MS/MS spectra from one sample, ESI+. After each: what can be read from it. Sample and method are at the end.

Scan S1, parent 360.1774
164.077 12
163.073 100 "C10H11O2+"
105.033 10 "C7H5O+"
Tentatively Di(propylene glycol) dibenzoate, CC(COCC(C)OC(=O)c1ccccc1)OC(=O)c1ccccc1 (C20H22O5, [M+NH4]+). Likely class: Benzene and substituted derivatives. Observed at 214 s.
Possible structures for C20H22O5 [M+NH4]+ (probability): Di(propylene glycol) dibenzoate, CC(COCC(C)OC(=O)c1ccccc1)OC(=O)c1ccccc1, p=63%; 2-(2-benzoyloxypropoxy)propyl benzoate, CC(COC(=O)c1ccccc1)OCC(C)OC(=O)c1ccccc1, p=14%; 2-(1-benzoyloxypropan-2-yloxy)propyl benzoate, CC(COC(=O)c1ccccc1)OC(C)COC(=O)c1ccccc1, p=6%; 3-(3-benzoyloxypropoxy)propyl benzoate, O=C(OCCCOCCCOC(=O)c1ccccc1)c1ccccc1, p=4%; not listed, p=13%

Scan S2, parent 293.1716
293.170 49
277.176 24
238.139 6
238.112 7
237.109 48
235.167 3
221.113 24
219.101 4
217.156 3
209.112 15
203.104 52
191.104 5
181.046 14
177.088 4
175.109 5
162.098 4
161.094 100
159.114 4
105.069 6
Losses from the precursor: C4H8 to 237.109. Candidate ion formulas, none certain: C12H25N2O6+ 0.76. The first would be C12H24N2O6 as [M+H]+. If C12H25N2O6+: peaks explained: 237.109 C8H17N2O6+, 221.113 C8H17N2O5+, 209.112 C7H17N2O5+, 203.104 C8H15N2O4+, 191.104 C7H15N2O4+, 181.046 C4H9N2O6+, 177.088 C6H13N2O4+, 175.109 C7H15N2O3+, 161.094 C6H13N2O3+, 159.114 C7H15N2O2+, 105.069 C8H9+. Observed at 215 s.

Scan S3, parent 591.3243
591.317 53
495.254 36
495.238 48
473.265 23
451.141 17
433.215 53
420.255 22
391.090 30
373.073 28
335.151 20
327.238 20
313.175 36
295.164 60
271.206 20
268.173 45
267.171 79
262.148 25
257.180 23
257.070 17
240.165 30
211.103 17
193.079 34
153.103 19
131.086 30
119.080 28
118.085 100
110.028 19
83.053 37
Low-mass fragments fit 119.080 C4H11N2O2+, 118.085 C5H12NO2+. Observed at 199 s.

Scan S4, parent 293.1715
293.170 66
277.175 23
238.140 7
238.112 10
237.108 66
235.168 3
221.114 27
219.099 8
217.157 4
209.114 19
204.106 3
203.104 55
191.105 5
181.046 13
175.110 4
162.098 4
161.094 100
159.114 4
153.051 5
Losses from the precursor: C4H8 to 237.108. Observed at 217 s.

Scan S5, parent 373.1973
373.197 16 "precursor"
354.260 17
314.181 25
313.178 100 "C20H25O3+ (C2H4O2 lost)"
296.171 10
295.167 58 "C20H23O2+ (C2H6O3 lost)"
286.187 9
285.183 46 "C19H25O2+ (C3H4O3 lost)"
277.157 11 "C20H21O+ (C2H8O4 lost)"
267.173 37 "C19H23O+"
257.188 12 "C18H25O+"
249.160 10
243.137 15 "C16H19O2+"
239.182 9
239.141 12 "C17H19O+"
227.141 11 "C16H19O+"
225.125 33 "C16H17O+"
215.140 17
211.108 13
200.123 8
197.130 12 "C15H17+"
189.088 10 "C12H13O2+"
183.115 9 "C14H15+"
161.133 10 "C12H17+"
157.100 10 "C12H13+"
149.094 13 "C10H13O+"
123.080 8 "C8H11O+"
107.086 16 "C8H11+"
Ion formula probably C22H29O5+. May be an in-source fragment. Observed at 200 s.

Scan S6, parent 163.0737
163.074 100 "precursor"
146.069 3
146.052 3
135.086 2
129.028 2
121.968 4
120.009 3
117.070 2
106.036 2
105.033 60 "C7H5O+ (C3H6O lost)"
104.050 2
Ion formula probably C10H11O2+. A better scan would help confirm this. Observed at 217 s.
Possible structures (probability): Allyl benzoate, C=CCOC(=O)c1ccccc1 as [M+H]+, p=27%; Benzoylacetone, CC(=O)CC(=O)c1ccccc1 as [M+H]+, p=8%; 3-hydroxypropyl benzoate, O=C(OCCCO)c1ccccc1 as [M+H-H2O]+, p=4%; not listed, p=61%

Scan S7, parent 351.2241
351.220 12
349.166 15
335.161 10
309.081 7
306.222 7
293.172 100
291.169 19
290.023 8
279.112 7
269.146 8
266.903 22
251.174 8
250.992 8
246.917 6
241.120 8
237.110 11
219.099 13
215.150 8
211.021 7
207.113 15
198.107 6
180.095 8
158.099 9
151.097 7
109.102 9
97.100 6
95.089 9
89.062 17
Low-mass fragments fit 109.102 C8H13+, 97.100 C7H13+. Observed at 221 s.

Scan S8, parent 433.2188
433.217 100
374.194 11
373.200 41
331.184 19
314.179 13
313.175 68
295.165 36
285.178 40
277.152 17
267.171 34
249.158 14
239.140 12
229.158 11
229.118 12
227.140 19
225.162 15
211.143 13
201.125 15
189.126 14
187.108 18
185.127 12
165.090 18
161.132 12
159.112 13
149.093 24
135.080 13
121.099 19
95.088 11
Ion formula probably C24H33O7+. May be an in-source fragment. Much of the strong signal is not assigned to this ion. Observed at 206 s.

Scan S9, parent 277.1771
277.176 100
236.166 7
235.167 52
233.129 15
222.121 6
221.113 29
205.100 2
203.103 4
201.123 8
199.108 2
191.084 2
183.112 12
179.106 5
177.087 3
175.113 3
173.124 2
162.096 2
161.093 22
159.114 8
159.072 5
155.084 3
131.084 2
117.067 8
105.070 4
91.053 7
Composition C17H25O3+; not identified further. A better scan would help confirm this. Observed at 216 s.

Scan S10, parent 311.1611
311.162 100 "precursor"
295.165 27
294.158 17
293.150 46 "C20H21O2+ (H2O lost)"
283.166 39 "C19H23O2+ (CO lost)"
266.162 18
265.158 48 "C19H21O+ (CH2O2 lost)"
225.125 19 "C16H17O+ (C4H6O2 lost)"
223.107 28
211.109 20 "C15H15O+"
209.090 15
207.115 17 "C16H15+"
201.090 21 "C13H13O2+"
195.116 22 "C15H15+"
183.118 16 "C14H15+"
175.074 15 "C11H11O2+"
173.094 18 "C12H13O+"
171.083 15
161.093 24
159.077 19
157.098 16
147.079 17 "C10H11O+"
145.099 18
143.085 18 "C11H11+"
135.080 36 "C9H11O+"
123.080 26 "C8H11O+"
121.100 15 "C9H13+"
107.086 40 "C8H11+"
Ion formula probably C20H23O3+. A better scan would help confirm this. Observed at 195 s.

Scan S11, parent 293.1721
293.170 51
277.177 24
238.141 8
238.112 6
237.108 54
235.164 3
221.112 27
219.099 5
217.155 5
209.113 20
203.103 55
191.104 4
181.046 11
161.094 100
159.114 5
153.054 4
Losses from the precursor: C4H8 to 237.108. Candidate ion formulas, none certain: C12H25N2O6+ 0.30. Observed at 212 s.

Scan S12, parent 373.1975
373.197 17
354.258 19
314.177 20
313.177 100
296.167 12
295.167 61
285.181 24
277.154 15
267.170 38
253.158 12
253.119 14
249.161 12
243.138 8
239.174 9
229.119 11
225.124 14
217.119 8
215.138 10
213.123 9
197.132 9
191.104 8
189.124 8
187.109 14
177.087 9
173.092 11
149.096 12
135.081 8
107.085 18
Losses from the precursor: C2H4O2 to 313.177. Candidate ion formulas, none certain: C17H29N2O7+ 0.65. The first would be C17H28N2O7 as [M+H]+. If C17H29N2O7+: fragments: 313.177 C15H25N2O5+, 296.167 C12H26NO7+, 295.167 C15H23N2O4+, 285.181 C14H25N2O4+, 277.154 C15H21N2O3+, 267.170 C14H23N2O3+, 253.119 C12H17N2O4+, 249.161 C14H21N2O2+, 243.138 C16H19O2+, 239.174 C13H23N2O2+, 229.119 C10H17N2O4+, 225.124 C11H17N2O3+, 217.119 C9H17N2O4+, 215.138 C10H19N2O3+, 213.123 C10H17N2O3+, 197.132 C15H17+, 189.124 C8H17N2O3+, 187.109 C8H15N2O3+, 177.087 C6H13N2O4+, 173.092 C7H13N2O3+, 149.096 C10H13O+, 135.081 C9H11O+, 107.085 C8H11+. Observed at 201 s.

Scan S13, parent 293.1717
293.172 56 "precursor"
277.175 27
238.140 5
238.111 3
237.109 55 "C13H17O4+ (C4H8 lost)"
235.165 3
221.113 28
219.097 6
217.156 4
209.115 15 "C12H17O3+ (C5H8O lost)"
203.104 55 "C13H15O2+ (C4H10O2 lost)"
191.104 3
181.046 13
175.109 6
161.094 100 "C11H13O+"
159.114 3
153.053 4
131.084 4
105.070 4 "C8H9+"
Likely formula C17H24O4 ([M+H]+, ion C17H25O4+). Observed at 216 s.

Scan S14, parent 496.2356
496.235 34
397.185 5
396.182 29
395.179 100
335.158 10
Candidate ion formulas, none certain: C21H38NO12+ 0.14. Observed at 204 s.

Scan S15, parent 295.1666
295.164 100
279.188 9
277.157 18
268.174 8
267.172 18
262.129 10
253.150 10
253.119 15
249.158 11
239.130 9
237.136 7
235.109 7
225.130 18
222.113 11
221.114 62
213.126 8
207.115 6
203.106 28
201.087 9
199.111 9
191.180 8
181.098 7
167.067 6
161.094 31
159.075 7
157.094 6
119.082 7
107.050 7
Losses from the precursor: H2O to 277.157, CO to 267.172, C3H6 to 253.119. Observed at 203 s.

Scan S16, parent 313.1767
313.178 100 "precursor"
296.173 11
295.166 53 "C20H23O2+ (H2O lost)"
285.180 21
277.158 14 "C20H21O+ (2 H2O lost)"
271.131 10 "C17H19O3+ (C3H6 lost)"
267.173 41 "C19H23O+ (CH2O2 lost)"
253.159 12 "C18H21O+ (C2H4O2 lost)"
249.160 14 "C19H21+ (CH2O2 + H2O lost)"
243.135 10 "C16H19O2+ (C4H6O lost)"
225.126 28 "C16H17O+ (C4H8O2 lost)"
217.122 12 "C14H17O2+ (C6H8O lost)"
211.109 13 "C15H15O+"
197.130 10 "C15H17+"
191.141 13 "C13H19O+"
191.103 11
187.111 10 "C13H15O+"
175.110 10 "C12H15O+"
173.130 10 "C13H17+"
173.097 25 "C12H13O+"
161.097 16 "C11H13O+"
159.078 11
149.096 17 "C10H13O+"
145.100 15 "C11H13+"
135.079 13 "C9H11O+"
123.079 14 "C8H11O+"
123.044 15 "C7H7O2+"
107.086 19 "C8H11+"
Ion formula probably C20H25O3+. A better scan would help confirm this. Observed at 198 s.

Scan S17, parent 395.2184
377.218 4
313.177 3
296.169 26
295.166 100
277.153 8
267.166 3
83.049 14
Unassigned. Observed at 209 s.

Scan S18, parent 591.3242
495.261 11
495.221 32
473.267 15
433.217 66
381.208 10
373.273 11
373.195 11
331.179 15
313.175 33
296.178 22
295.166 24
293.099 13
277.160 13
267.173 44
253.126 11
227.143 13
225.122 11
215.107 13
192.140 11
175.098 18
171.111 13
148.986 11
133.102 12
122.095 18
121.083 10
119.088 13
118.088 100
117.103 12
Low-mass fragments fit 118.088 C5H12NO2+, 117.103 C5H13N2O+. Observed at 200 s.

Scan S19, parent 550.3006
473.253 9 "C27H37O7+ (C2H7NO2 lost)"
471.238 4 "C27H35O7+ (C2H9NO2 lost)"
435.228 5
434.226 32
433.223 100 "C24H33O7+"
373.199 15 "C22H29O5+"
371.185 8 "C22H27O5+"
353.173 6
331.188 6 "C20H27O4+"
313.177 20 "C20H25O3+"
312.167 23
311.164 73 "C20H23O3+"
295.167 9 "C20H23O2+"
294.156 9
293.153 27 "C20H21O2+"
285.183 11 "C19H25O2+"
283.167 9 "C19H23O2+"
275.136 10
267.172 11 "C19H23O+"
266.160 4
265.157 13 "C19H21O+"
247.146 5 "C19H19+"
229.157 7 "C16H21O+"
225.125 5 "C16H17O+"
187.110 8 "C13H15O+"
161.095 4 "C11H13O+"
149.095 5 "C10H13O+"
83.051 4 "C5H7O+"
Likely formula C29H40O9 ([M+NH4]+, ion C29H44NO9+). Likely class: Prenol lipids. Observed at 194 s.

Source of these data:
Source given for the study: eudicotyledons
Instrument: Maxis II q-TOF
Preparation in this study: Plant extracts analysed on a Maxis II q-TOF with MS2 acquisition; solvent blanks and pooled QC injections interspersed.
Sample metadata: material: stem
Study: Various plant parts
Keywords: Euphorbia, LC-MS
Repository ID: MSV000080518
